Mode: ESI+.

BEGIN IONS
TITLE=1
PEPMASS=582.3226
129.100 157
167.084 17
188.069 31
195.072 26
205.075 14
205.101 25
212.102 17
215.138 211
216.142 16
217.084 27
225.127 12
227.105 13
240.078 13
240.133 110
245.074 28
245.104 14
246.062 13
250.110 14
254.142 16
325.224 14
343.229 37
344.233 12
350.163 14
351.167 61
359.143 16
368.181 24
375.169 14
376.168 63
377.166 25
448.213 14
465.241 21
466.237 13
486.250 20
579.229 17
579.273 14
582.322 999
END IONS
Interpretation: Likely formula C26H43N7O8 ([M+H]+, ion C26H44N7O8+). Retention 64 s.
Chance of each structure for C26H43N7O8 [M+H]+: 15% CC(C)C(NC(=O)C1CCCN1C(=O)C(CCCCN)NC(=O)C(CCC(N)=O)NC(=O)C1CCC(=O)N1)C(=O)O (in silico) | 85% other

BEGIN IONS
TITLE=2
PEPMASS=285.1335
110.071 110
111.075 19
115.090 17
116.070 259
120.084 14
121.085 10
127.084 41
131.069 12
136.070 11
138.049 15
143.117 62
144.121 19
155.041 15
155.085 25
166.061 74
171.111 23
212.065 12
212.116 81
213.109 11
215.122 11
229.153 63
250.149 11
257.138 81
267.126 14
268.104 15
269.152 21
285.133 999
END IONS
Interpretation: Tentatively CYCLO(-HIS-PHE), O=C1NC(Cc2cnc[nH]2)C(=O)NC1Cc1ccccc1 or a related isomer (C15H16N4O2, [M+H]+). Retention 66 s.
Chance of each structure: 58% CYCLO(-HIS-PHE), O=C1NC(Cc2cnc[nH]2)C(=O)NC1Cc1ccccc1 as [M+H]+ | 3% Phe-his, NC(Cc1ccccc1)C(=O)NC(Cc1cnc[nH]1)C(=O)O as [M+H-H2O]+ | 39% other

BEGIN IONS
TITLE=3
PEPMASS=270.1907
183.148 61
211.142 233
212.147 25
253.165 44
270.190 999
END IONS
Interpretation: Tentatively cyclo(L-Leu-Arg), CC(C)CC1NC(=O)C(CCCNC(=N)N)NC1=O or a related isomer (C12H23N5O2, [M+H]+). Retention 63 s.
Chance of each structure for C12H23N5O2 [M+H]+: 36% cyclo(L-Leu-Arg), CC(C)CC1NC(=O)C(CCCNC(=N)N)NC1=O | 8% CCC(C)C1NC(=O)C(CCCNC(=N)N)NC1=O (in silico) | 56% other

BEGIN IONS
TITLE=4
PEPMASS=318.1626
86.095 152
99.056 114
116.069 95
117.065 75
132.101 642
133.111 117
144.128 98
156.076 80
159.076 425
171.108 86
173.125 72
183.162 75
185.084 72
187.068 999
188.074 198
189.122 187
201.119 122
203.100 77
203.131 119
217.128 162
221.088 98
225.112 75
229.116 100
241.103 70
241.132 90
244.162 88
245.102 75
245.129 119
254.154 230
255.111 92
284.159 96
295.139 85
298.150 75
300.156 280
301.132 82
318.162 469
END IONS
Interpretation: Tentative composition C13H24N3O6+. This scan alone may not settle the call. Retention 74 s.
Chance of each structure for C13H23N3O6 [M+H]+: 11% Glu-Gly-Ile, CCC(C)C(NC(=O)CNC(=O)C(N)CCC(=O)O)C(=O)O | 3% Glu-Gly-Leu, CC(C)CC(NC(=O)CNC(=O)C(N)CCC(=O)O)C(=O)O | 86% other

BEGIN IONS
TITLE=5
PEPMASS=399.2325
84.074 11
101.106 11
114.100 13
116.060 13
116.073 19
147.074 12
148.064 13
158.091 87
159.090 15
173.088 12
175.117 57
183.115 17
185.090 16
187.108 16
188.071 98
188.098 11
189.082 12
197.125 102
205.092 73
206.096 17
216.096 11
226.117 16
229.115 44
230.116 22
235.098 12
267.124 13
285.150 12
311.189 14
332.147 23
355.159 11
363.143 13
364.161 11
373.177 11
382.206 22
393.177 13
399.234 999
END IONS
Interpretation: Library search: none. No formula scored well. Precursor loses NH3 to 382.206. By mass alone: 147.074 C5H11N2O3+, 101.106 C5H13N2+. Retention 74 s.

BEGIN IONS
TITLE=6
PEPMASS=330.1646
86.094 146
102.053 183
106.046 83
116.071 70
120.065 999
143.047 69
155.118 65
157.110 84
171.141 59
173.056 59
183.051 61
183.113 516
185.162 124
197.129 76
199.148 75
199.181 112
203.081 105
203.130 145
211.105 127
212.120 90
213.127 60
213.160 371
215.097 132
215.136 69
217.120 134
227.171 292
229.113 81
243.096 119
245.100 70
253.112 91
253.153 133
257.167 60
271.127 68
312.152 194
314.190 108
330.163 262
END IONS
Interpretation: Tentative composition C14H24N3O6+. This scan alone may not settle the call. Retention 78 s.

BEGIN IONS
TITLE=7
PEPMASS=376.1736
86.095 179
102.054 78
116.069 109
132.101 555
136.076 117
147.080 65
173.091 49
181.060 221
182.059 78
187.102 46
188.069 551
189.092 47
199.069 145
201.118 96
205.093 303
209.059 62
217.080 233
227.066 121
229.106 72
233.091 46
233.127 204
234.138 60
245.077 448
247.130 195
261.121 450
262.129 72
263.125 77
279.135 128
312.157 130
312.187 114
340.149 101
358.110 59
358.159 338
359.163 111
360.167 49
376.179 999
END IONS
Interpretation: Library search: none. No formula scored well. Precursor loses CH2O2 + H2O to 312.157, C5H7NO3 to 247.130. By mass alone: 116.069 C5H10NO2+, 102.054 C4H8NO2+, 86.095 C5H12N+. Retention 68 s.

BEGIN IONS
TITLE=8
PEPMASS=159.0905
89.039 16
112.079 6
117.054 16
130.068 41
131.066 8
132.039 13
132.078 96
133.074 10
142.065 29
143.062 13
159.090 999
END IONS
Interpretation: Tentative composition C10H11N2+. This scan alone may not settle the call. Retention 65 s.

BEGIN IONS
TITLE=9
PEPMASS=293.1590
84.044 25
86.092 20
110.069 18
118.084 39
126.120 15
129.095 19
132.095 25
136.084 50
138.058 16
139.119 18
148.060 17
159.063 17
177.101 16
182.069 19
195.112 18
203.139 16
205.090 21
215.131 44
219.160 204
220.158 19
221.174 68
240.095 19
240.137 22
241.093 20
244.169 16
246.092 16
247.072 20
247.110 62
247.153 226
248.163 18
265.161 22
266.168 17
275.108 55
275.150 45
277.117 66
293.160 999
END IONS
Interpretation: Tentative composition C14H21N4O3+. This scan alone may not settle the call. Retention 73 s.

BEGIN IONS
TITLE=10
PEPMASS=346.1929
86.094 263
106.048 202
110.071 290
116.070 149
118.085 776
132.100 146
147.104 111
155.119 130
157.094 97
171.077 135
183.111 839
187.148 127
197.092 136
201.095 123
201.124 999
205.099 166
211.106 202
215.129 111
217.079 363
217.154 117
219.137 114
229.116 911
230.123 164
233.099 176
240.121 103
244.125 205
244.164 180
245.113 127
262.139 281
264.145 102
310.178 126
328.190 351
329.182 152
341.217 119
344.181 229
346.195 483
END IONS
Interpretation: Tentatively Glu-Val-Val, CC(C)C(NC(=O)C(NC(=O)C(N)CCC(=O)O)C(C)C)C(=O)O or a related isomer (C15H27N3O6, [M+H]+). Retention 74 s.
Chance of each structure for C15H27N3O6 [M+H]+: 36% Glu-Val-Val, CC(C)C(NC(=O)C(NC(=O)C(N)CCC(=O)O)C(C)C)C(=O)O | 64% other

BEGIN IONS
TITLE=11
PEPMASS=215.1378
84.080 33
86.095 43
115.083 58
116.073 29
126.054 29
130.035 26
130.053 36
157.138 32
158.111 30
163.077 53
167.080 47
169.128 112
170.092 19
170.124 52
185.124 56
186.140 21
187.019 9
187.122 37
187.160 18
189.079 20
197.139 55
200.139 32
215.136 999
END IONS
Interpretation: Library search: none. No formula scored well. Precursor loses C5H7NO3 to 86.095. By mass alone: 86.095 C5H12N+, 84.080 C5H10N+. Retention 64 s.

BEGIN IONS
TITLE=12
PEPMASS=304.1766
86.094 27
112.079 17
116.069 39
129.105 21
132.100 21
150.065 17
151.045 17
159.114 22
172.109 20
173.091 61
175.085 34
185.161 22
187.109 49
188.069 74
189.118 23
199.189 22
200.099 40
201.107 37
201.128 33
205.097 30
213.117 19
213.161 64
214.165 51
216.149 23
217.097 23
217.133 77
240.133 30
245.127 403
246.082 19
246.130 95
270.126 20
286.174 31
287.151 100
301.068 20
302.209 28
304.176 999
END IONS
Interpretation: Tentatively N=C(N)NCCCC1NC(=O)C(Cc2ccccc2)NC1=O or a related isomer (C15H21N5O2, [M+H]+). This scan alone may not settle the call. Retention 69 s.
Chance of each structure for C15H21N5O2 [M+H]+: 64% N=C(N)NCCCC1NC(=O)C(Cc2ccccc2)NC1=O | 36% other

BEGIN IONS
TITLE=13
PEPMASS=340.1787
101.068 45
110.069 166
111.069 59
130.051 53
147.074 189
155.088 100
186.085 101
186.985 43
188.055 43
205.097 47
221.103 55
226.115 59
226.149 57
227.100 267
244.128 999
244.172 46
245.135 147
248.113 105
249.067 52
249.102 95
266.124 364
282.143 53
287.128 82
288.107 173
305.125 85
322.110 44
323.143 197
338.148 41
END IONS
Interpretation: Tentative composition C18H22N5O2+. This scan alone may not settle the call. Some main peaks are unassigned, so the spectrum may be mixed. Retention 68 s.

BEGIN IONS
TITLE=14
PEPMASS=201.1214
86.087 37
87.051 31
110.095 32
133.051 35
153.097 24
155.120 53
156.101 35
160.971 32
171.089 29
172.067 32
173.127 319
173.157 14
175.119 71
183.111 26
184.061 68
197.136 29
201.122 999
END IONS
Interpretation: Likely formula C9H16N2O3 ([M+H]+, ion C9H17N2O3+). This scan alone may not settle the call. Retention 77 s.
Chance of each structure for C9H16N2O3 [M+H]+: 28% CC(C)CC1N=C(O)C(CO)N=C1O | 21% Cyclo-(Ile-Ser), CCC(C)C1NC(=O)C(CO)NC1=O | 51% other

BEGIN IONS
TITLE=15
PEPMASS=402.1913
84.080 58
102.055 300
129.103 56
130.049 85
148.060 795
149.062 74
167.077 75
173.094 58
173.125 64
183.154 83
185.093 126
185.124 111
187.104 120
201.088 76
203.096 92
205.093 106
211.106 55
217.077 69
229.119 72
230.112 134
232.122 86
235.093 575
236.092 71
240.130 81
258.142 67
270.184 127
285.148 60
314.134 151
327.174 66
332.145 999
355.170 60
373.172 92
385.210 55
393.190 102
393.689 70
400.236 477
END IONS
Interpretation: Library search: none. No formula scored well. By mass alone: 102.055 C4H8NO2+, 84.080 C5H10N+. Retention 79 s.

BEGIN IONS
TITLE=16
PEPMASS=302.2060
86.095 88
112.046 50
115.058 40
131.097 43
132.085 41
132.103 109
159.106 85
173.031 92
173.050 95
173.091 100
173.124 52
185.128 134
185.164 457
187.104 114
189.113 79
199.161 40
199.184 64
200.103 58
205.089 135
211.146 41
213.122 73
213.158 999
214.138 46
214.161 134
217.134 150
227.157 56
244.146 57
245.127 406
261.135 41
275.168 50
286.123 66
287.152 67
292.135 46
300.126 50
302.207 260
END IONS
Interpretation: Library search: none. No formula scored well. By mass alone: 132.103 C6H14NO2+, 86.095 C5H12N+. Retention 67 s.

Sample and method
Source: Staphylococcus epidermidis
Mass spectrometer: maXis
Study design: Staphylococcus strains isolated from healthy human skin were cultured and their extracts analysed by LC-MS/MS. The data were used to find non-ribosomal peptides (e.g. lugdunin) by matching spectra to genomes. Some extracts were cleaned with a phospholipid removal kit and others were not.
Extract: methanol
Medium: Tryptic Soy Broth
Material: bacterial culture supernatant extract
Setting: healthy human skin isolate
Study: Staphylococcus healthy skin isolates
